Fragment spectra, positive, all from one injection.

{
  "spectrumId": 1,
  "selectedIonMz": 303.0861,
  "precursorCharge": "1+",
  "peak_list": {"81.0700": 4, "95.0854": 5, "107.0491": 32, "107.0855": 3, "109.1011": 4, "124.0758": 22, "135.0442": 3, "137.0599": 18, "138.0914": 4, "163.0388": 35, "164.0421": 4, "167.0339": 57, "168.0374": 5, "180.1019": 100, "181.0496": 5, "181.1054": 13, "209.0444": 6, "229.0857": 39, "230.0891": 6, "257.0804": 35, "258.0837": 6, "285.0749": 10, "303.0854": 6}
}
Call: Composition C16H15O6+; not identified further. Eluted at 231 s.
Annotated peaks: 303.0854 C16H15O6+ precursor; 285.0749 C16H13O5+ (loss of H2O); 257.0804 C15H13O4+ (loss of CH2O2); 229.0857 C14H13O3+ (loss of C2H2O3); 209.0444 C10H9O5+ (loss of C6H6O); 181.0496 C9H9O4+ (loss of C7H6O2); 167.0339 C8H7O4+ (loss of C8H8O2); 163.0388 C9H7O3+ (loss of C7H8O3); 137.0599 C8H9O2+ (loss of C8H6O4); 107.0491 C7H7O+ (loss of C9H8O5)

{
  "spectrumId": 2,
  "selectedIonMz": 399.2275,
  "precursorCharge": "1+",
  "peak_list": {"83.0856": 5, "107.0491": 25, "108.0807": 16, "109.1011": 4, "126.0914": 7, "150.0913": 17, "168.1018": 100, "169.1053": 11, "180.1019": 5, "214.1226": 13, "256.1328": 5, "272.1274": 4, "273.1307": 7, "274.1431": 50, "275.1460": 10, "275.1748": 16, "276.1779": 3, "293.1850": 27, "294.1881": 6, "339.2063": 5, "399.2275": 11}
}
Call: Ion C23H31N2O4+, likely [M+H]+ of C23H30N2O4; structure open. Eluted at 243 s.
Annotated peaks: 399.2275 C23H31N2O4+ precursor; 339.2063 C21H27N2O2+ (loss of C2H4O2); 293.1850 C16H25N2O3+ (loss of C7H6O); 275.1748 C16H23N2O2+ (loss of C7H8O2); 274.1431 C16H20NO3+ (loss of C7H11NO); 256.1328 C16H18NO2+ (loss of C7H13NO2); 214.1226 C14H16NO+ (loss of C9H15NO3); 180.1019 C10H14NO2+; 168.1018 C9H14NO2+; 150.0913 C9H12NO+; 126.0914 C7H12NO+; 109.1011 C8H13+; 108.0807 C7H10N+; 107.0491 C7H7O+; 83.0856 C6H11+

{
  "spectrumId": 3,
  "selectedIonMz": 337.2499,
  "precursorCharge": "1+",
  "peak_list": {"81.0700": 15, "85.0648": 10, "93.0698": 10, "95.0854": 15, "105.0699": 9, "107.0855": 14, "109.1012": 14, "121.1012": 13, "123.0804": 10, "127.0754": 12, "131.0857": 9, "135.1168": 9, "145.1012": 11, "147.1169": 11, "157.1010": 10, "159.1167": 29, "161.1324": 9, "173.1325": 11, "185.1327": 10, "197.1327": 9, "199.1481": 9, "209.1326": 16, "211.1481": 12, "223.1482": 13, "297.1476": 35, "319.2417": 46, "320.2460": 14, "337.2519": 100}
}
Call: Best ion formula, uncertain: C24H33O+. A better scan would help confirm this. Eluted at 240 s.
Annotated peaks: 337.2519 C24H33O+ precursor; 319.2417 C24H31+ (loss of H2O); 223.1482 C17H19+ (loss of C7H14O); 211.1481 C16H19+ (loss of C8H14O); 209.1326 C16H17+ (loss of C8H16O); 199.1481 C15H19+ (loss of C9H14O); 197.1327 C15H17+ (loss of C9H16O); 185.1327 C14H17+ (loss of C10H16O); 173.1325 C13H17+ (loss of C11H16O); 161.1324 C12H17+ (loss of C12H16O); 159.1167 C12H15+ (loss of C12H18O); 157.1010 C12H13+ (loss of C12H20O); 145.1012 C11H13+ (loss of C13H20O); 135.1168 C10H15+; 131.0857 C10H11+; 123.0804 C8H11O+; 109.1012 C8H13+; 107.0855 C8H11+; 105.0699 C8H9+; 95.0854 C7H11+; 93.0698 C7H9+; 85.0648 C5H9O+; 81.0700 C6H9+

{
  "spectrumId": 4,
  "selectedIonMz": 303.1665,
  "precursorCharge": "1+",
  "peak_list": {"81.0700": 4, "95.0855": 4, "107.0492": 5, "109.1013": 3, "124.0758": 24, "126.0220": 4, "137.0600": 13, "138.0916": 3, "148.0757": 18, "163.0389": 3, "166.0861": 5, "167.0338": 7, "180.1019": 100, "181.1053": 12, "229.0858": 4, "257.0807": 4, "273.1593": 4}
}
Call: Ranked ion formulas (unconfirmed): C12H23N4O5+ 0.12. Eluted at 234 s.

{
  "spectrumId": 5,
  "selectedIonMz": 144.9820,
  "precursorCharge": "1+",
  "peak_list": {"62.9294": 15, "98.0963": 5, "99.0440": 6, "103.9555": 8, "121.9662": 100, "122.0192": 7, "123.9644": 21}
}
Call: Reads as inorganic or metal-containing ion. Eluted at 236 s.

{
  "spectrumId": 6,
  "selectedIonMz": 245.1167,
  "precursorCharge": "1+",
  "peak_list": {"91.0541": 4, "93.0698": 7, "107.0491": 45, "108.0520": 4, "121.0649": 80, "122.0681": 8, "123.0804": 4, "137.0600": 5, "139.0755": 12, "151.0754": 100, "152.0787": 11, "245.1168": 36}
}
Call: Likely Batatasin IV, COc1cc(O)cc(CCc2ccccc2O)c1 or a close isomer (C15H16O3, [M+H]+). Eluted at 238 s.
Structure candidates for C15H16O3 [M+H]+, most likely first: Batatasin IV, COc1cc(O)cc(CCc2ccccc2O)c1 0.42; COc1cc(O)cc(CCc2ccc(O)cc2)c1 0.23; batatasin III, COc1cc(O)cc(CCc2cccc(O)c2)c1 0.09; something else 0.26
Annotated peaks: 245.1168 C15H17O3+ precursor; 151.0754 C9H11O2+ (loss of C6H6O); 139.0755 C8H11O2+ (loss of C7H6O); 137.0600 C8H9O2+ (loss of C7H8O); 123.0804 C8H11O+ (loss of C7H6O2); 121.0649 C8H9O+ (loss of C7H8O2); 107.0491 C7H7O+ (loss of C8H10O2); 93.0698 C7H9+ (loss of C8H8O3); 91.0541 C7H7+ (loss of C8H10O3)

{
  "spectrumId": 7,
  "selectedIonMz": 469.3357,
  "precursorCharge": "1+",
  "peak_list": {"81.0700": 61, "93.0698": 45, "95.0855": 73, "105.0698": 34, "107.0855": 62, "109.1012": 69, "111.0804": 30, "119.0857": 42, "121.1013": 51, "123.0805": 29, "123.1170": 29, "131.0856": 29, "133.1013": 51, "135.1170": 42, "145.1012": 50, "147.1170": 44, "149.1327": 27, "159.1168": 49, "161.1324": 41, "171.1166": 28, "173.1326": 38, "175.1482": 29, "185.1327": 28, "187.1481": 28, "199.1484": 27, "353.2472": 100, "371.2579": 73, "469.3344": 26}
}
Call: Low-mass fragments fit 173.1326 C13H17+, 171.1166 C13H15+, 161.1324 C12H17+, 159.1168 C12H15+, 149.1327 C11H17+, 145.1012 C11H13+, 135.1170 C10H15+, 131.0856 C10H11+, 123.1170 C9H15+, 119.0857 C9H11+, 109.1012 C8H13+, 107.0855 C8H11+, 105.0698 C8H9+, 95.0855 C7H11+, 93.0698 C7H9+, 81.0700 C6H9+. Ranked ion formulas (unconfirmed): C24H45N4O5+ 0.11. Eluted at 234 s.

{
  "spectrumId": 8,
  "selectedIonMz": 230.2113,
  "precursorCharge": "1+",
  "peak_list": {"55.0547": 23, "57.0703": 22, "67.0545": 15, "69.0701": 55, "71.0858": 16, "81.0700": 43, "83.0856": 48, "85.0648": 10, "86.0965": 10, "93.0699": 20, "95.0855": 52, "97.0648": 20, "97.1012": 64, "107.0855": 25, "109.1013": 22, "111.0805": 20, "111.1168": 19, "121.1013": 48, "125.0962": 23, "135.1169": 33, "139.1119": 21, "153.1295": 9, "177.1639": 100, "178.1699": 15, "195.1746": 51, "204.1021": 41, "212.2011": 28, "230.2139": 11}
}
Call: Ion C13H28NO2+, likely [M+H]+ of C13H27NO2; structure open. Likely class: Fatty Acyls. Eluted at 235 s.
Structure candidates for C13H27NO2 [M+H]+, most likely first: NC(=O)CCCCCCCCCCCCO (in silico) 0.07; 13-amino-tridecanoic acid, NCCCCCCCCCCCCC(=O)O 0.05; 12-aminotridecanoic acid, CC(N)CCCCCCCCCCC(=O)O 0.05; something else 0.83
Annotated peaks: 230.2139 C13H28NO2+ precursor; 212.2011 C13H26NO+ (loss of H2O); 195.1746 C13H23O+ (loss of H2O + NH3); 177.1639 C13H21+ (loss of 2 H2O + NH3); 135.1169 C10H15+ (loss of C3H13NO2); 125.0962 C8H13O+ (loss of C5H15NO); 111.1168 C8H15+ (loss of C5H13NO2); 111.0805 C7H11O+ (loss of C6H17NO); 109.1013 C8H13+ (loss of C5H15NO2); 107.0855 C8H11+ (loss of C5H17NO2); 97.1012 C7H13+ (loss of C6H15NO2); 97.0648 C6H9O+ (loss of C7H19NO); 95.0855 C7H11+ (loss of C6H17NO2); 93.0699 C7H9+ (loss of C6H19NO2); 86.0965 C5H12N+ (loss of C8H16O2); 85.0648 C5H9O+ (loss of C8H19NO); 83.0856 C6H11+ (loss of C7H17NO2); 81.0700 C6H9+ (loss of C7H19NO2); 71.0858 C5H11+ (loss of C8H17NO2); 69.0701 C5H9+ (loss of C8H19NO2); 67.0545 C5H7+ (loss of C8H21NO2); 57.0703 C4H9+ (loss of C9H19NO2); 55.0547 C4H7+ (loss of C9H21NO2)

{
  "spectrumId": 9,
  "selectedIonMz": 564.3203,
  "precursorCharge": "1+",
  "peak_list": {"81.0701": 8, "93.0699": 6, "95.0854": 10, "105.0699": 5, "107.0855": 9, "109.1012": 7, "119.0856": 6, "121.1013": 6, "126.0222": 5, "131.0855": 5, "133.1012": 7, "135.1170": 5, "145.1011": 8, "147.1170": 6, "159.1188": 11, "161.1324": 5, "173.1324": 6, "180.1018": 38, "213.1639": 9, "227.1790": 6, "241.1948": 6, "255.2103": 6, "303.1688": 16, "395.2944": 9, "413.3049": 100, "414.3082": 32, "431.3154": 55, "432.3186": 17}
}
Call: Composition C27H50NO9S+; not identified further. Eluted at 235 s.

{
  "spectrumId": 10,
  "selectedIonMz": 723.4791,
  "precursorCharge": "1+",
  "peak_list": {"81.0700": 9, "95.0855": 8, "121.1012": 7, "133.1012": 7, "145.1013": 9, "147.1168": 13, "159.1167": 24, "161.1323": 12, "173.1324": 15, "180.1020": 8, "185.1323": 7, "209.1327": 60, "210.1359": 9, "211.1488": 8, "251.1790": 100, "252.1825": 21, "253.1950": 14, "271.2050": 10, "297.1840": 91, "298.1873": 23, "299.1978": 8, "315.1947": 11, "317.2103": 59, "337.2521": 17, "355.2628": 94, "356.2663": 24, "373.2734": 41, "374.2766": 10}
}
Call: Low-mass fragments fit 173.1324 C13H17+, 161.1323 C12H17+, 159.1167 C12H15+, 145.1013 C11H13+, 95.0855 C7H11+, 81.0700 C6H9+. Eluted at 240 s.

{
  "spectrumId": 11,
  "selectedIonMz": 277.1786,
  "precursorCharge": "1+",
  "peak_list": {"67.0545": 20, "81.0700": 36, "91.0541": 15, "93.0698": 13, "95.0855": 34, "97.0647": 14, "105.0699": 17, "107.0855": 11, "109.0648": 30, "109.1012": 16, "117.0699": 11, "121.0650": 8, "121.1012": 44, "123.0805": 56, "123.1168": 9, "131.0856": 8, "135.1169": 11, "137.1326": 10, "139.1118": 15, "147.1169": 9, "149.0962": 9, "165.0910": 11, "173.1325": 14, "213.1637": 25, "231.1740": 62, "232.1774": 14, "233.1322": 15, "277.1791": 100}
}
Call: Tentatively 13-Keto-8(14)-Podocarpen-18-oic acid, CC1(C(=O)O)CCCC2(C)C3CCC(=O)C=C3CCC12 (C17H24O3, [M+H]+). Eluted at 243 s.
Structure candidates for C17H24O3 [M+H]+, most likely first: 13-Keto-8(14)-Podocarpen-18-oic acid, CC1(C(=O)O)CCCC2(C)C3CCC(=O)C=C3CCC12 0.61; something else 0.39
Annotated peaks: 277.1791 C17H25O3+ precursor; 231.1740 C16H23O+ (loss of CH2O2); 213.1637 C16H21+ (loss of CH2O2 + H2O); 173.1325 C13H17+ (loss of C4H8O3); 165.0910 C10H13O2+ (loss of C7H12O); 149.0962 C10H13O+ (loss of C7H12O2); 139.1118 C9H15O+ (loss of C8H10O2); 137.1326 C10H17+ (loss of C7H8O3); 135.1169 C10H15+ (loss of C7H10O3); 131.0856 C10H11+ (loss of C7H14O3); 123.1168 C9H15+ (loss of C8H10O3); 123.0805 C8H11O+ (loss of C9H14O2); 121.0650 C8H9O+ (loss of C9H16O2); 117.0699 C9H9+ (loss of C8H16O3); 109.1012 C8H13+ (loss of C9H12O3); 109.0648 C7H9O+ (loss of C10H16O2); 107.0855 C8H11+ (loss of C9H14O3); 105.0699 C8H9+ (loss of C9H16O3); 97.0647 C6H9O+ (loss of C11H16O2); 95.0855 C7H11+ (loss of C10H14O3); 93.0698 C7H9+ (loss of C10H16O3); 91.0541 C7H7+ (loss of C10H18O3); 81.0700 C6H9+ (loss of C11H16O3); 67.0545 C5H7+

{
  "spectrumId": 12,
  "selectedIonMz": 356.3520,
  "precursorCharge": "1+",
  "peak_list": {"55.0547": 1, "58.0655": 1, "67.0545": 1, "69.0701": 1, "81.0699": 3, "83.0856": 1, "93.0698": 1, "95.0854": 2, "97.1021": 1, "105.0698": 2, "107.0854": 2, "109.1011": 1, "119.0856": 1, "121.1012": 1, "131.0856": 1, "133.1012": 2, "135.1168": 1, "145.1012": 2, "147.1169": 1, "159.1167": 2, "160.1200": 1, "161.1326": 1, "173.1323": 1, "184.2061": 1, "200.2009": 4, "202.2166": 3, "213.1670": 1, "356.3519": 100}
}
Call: Best ion formula, uncertain: C22H46NO2+. A better scan would help confirm this. Eluted at 231 s.
Annotated peaks: 356.3519 C22H46NO2+ precursor; 202.2166 C12H28NO+ (loss of C10H18O); 200.2009 C12H26NO+ (loss of C10H20O); 184.2061 C12H26N+ (loss of C10H20O2); 161.1326 C12H17+ (loss of C10H29NO2); 135.1168 C10H15+; 119.0856 C9H11+; 109.1011 C8H13+; 107.0854 C8H11+; 105.0698 C8H9+; 97.1021 C7H13+; 95.0854 C7H11+; 93.0698 C7H9+; 83.0856 C6H11+; 81.0699 C6H9+; 69.0701 C5H9+; 67.0545 C5H7+; 58.0655 C3H8N+; 55.0547 C4H7+

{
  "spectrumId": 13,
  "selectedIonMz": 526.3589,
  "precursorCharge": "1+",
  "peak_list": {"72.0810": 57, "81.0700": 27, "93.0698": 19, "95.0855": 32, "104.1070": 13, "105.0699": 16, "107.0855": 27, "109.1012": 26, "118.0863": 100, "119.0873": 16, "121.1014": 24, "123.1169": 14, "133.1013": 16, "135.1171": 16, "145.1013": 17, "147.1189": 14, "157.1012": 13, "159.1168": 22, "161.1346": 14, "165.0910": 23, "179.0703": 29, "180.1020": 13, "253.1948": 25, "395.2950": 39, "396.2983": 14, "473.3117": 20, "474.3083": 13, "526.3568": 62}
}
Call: Best ion formula, uncertain: C29H52NO5S+. Eluted at 242 s.
Annotated peaks: 526.3568 C29H52NO5S+ precursor; 473.3117 C29H45O3S+ (loss of 2 H2O + NH3); 253.1948 C19H25+; 180.1020 C10H14NO2+; 179.0703 C10H11O3+; 165.0910 C10H13O2+; 159.1168 C12H15+; 157.1012 C12H13+; 145.1013 C11H13+; 135.1171 C10H15+; 123.1169 C9H15+; 118.0863 C5H12NO2+; 109.1012 C8H13+; 107.0855 C8H11+; 105.0699 C8H9+; 104.1070 C5H14NO+; 95.0855 C7H11+; 93.0698 C7H9+; 81.0700 C6H9+; 72.0810 C4H10N+

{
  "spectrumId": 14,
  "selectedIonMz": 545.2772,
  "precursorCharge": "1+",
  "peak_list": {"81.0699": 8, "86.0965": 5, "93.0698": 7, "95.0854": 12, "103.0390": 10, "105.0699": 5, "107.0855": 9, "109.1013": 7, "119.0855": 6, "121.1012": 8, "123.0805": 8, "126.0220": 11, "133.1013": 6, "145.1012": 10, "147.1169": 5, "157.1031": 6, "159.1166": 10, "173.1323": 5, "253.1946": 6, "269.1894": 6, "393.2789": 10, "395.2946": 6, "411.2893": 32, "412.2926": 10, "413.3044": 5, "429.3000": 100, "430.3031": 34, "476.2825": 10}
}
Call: Best ion formula, uncertain: C27H45O9S+. Eluted at 230 s.

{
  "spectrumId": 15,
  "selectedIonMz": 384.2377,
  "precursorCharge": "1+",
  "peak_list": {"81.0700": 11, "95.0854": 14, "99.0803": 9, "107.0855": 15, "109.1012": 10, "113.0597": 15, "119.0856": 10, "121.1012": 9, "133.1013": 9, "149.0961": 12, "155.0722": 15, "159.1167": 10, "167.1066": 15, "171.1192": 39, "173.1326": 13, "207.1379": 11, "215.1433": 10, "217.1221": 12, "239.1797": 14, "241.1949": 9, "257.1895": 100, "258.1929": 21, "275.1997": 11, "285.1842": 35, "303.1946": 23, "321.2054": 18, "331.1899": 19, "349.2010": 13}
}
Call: Ion C20H34NO6+, likely [M+NH4]+ of C20H30O6; structure open. Eluted at 239 s.
Annotated peaks: 349.2010 C20H29O5+ (loss of H2O + NH3); 331.1899 C20H27O4+ (loss of 2 H2O + NH3); 321.2054 C19H29O4+ (loss of CH5NO2); 303.1946 C19H27O3+ (loss of CH7NO3); 285.1842 C19H25O2+ (loss of CH9NO4); 275.1997 C18H27O2+ (loss of C2H7NO4); 257.1895 C18H25O+ (loss of C2H9NO5); 241.1949 C18H25+ (loss of C2H9NO6); 239.1797 C18H23+ (loss of C2H11NO6); 207.1379 C13H19O2+ (loss of C7H15NO4); 173.1326 C13H17+; 167.1066 C10H15O2+; 159.1167 C12H15+; 155.0722 C11H9N+•; 149.0961 C10H13O+; 119.0856 C9H11+; 113.0597 C6H9O2+; 109.1012 C8H13+; 107.0855 C8H11+; 99.0803 C6H11O+; 95.0854 C7H11+; 81.0700 C6H9+

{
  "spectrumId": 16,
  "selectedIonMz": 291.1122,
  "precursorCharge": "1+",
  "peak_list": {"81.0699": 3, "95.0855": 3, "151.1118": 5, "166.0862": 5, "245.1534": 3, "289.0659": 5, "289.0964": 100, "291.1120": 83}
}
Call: Ranked ion formulas (unconfirmed): C18H15N2O2+ 0.37. Eluted at 232 s.

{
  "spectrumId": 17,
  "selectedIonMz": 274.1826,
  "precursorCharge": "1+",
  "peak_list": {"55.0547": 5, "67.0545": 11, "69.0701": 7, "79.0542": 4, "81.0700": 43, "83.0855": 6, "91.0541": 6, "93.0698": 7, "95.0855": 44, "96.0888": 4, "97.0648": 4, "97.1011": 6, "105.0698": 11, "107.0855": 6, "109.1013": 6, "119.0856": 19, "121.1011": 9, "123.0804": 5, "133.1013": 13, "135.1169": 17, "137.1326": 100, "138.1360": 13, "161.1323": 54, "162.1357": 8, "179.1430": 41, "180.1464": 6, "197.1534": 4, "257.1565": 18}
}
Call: Best ion formula, uncertain: C14H28NO2S+. Eluted at 242 s.
Annotated peaks: 257.1565 C14H25O2S+ (loss of NH3); 197.1534 C12H21O2+ (loss of C2H7NS); 179.1430 C12H19O+ (loss of C2H9NOS); 161.1323 C12H17+ (loss of C2H11NO2S); 137.1326 C10H17+ (loss of C4H11NO2S); 135.1169 C10H15+ (loss of C4H13NO2S); 123.0804 C8H11O+ (loss of C6H17NOS); 119.0856 C9H11+ (loss of C5H17NO2S); 109.1013 C8H13+ (loss of C6H15NO2S); 107.0855 C8H11+ (loss of C6H17NO2S); 105.0698 C8H9+ (loss of C6H19NO2S); 97.1011 C7H13+ (loss of C7H15NO2S); 95.0855 C7H11+ (loss of C7H17NO2S); 93.0698 C7H9+ (loss of C7H19NO2S); 91.0541 C7H7+ (loss of C7H21NO2S); 83.0855 C6H11+ (loss of C8H17NO2S); 81.0700 C6H9+ (loss of C8H19NO2S); 69.0701 C5H9+; 67.0545 C5H7+; 55.0547 C4H7+

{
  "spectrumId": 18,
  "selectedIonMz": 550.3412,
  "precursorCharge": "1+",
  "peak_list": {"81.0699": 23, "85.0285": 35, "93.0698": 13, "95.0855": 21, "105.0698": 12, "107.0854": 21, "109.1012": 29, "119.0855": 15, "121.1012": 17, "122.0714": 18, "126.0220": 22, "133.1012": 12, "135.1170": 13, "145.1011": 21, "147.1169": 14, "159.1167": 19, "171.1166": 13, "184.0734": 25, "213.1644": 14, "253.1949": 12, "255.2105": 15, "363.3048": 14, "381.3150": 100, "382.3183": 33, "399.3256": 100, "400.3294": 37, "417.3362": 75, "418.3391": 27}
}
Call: Composition C27H52NO8S+; not identified further. Likely class: Steroids and steroid derivatives. Eluted at 236 s.
Annotated peaks: 255.2105 C19H27+; 253.1949 C19H25+; 213.1644 C16H21+; 184.0734 C9H12O4+•; 171.1166 C13H15+; 159.1167 C12H15+; 145.1011 C11H13+; 135.1170 C10H15+; 119.0855 C9H11+; 109.1012 C8H13+; 107.0854 C8H11+; 105.0698 C8H9+; 95.0855 C7H11+; 93.0698 C7H9+; 85.0285 C4H5O2+; 81.0699 C6H9+

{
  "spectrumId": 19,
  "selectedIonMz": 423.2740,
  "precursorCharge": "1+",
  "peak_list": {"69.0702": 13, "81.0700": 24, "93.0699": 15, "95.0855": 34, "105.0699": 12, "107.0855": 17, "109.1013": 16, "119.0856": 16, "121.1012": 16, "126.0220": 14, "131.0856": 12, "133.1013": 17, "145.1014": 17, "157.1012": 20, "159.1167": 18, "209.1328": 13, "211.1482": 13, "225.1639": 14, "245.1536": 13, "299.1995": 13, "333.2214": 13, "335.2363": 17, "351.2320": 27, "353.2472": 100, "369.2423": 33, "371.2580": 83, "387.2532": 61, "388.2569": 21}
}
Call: Best ion formula, uncertain: C24H39O6+. Eluted at 239 s.
Structure candidates for C24H38O6 [M+H]+, most likely first: CC(CCC(=O)O)C1CCC2C3C(=O)C(O)C4CC(O)CCC4(C)C3CC(O)C12C 0.08; CC(CCC(=O)O)C1CCC2C3C(O)CC4CC(O)CCC4(C)C3C(=O)C(O)C12C 0.07; something else 0.85
Annotated peaks: 387.2532 C24H35O4+ (loss of 2 H2O); 369.2423 C24H33O3+ (loss of 3 H2O); 351.2320 C24H31O2+ (loss of H8O4); 333.2214 C24H29O+ (loss of H10O5); 245.1536 C16H21O2+ (loss of C8H18O4); 225.1639 C17H21+ (loss of C7H18O6); 211.1482 C16H19+; 209.1328 C16H17+; 159.1167 C12H15+; 157.1012 C12H13+; 145.1014 C11H13+; 131.0856 C10H11+; 119.0856 C9H11+; 109.1013 C8H13+; 107.0855 C8H11+; 105.0699 C8H9+; 95.0855 C7H11+; 93.0699 C7H9+; 81.0700 C6H9+; 69.0702 C5H9+

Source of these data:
Species: Mus musculus
Instrument: Q-Exactive
Preparation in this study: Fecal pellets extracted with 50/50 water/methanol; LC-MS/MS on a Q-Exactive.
Run details: genotype: LDLR knockout; dose: 4 weeks; setting: In chamber; cage: 9; treatment: intermittent hypoxia (IHH); time: collection 5; extract: 50/50 water/methanol; medium: high-fat diet; material: feces; latitude and longitude as deposited: 32.84 N, 117.26 W
Title: Mouse Fecal Metabolites
Accession: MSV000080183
